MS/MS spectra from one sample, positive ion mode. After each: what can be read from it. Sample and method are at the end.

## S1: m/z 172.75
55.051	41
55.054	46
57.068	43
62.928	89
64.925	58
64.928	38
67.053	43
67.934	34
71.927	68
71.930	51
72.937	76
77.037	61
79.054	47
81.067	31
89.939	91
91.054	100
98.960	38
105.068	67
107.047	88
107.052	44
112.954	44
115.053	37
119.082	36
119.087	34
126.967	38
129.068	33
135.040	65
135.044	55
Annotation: No formula scored well. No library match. Eluted at 1678 s.

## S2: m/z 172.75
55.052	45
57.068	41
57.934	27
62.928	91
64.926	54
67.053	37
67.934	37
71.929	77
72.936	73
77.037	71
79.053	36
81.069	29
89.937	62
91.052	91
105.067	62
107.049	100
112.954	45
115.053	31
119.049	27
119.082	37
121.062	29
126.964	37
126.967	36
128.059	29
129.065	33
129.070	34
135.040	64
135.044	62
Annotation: No formula scored well. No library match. Eluted at 1678 s.

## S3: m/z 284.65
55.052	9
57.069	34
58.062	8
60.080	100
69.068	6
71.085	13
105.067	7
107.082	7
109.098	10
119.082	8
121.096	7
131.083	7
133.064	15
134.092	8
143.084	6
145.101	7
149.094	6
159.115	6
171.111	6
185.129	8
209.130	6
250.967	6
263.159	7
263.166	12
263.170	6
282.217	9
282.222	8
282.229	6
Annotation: No formula scored well. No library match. Eluted at 1678 s.

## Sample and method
Source given for the study: Water
Material: drinking water passive sampler extract
Method: in-house method, reversed-phase LC-HRMS
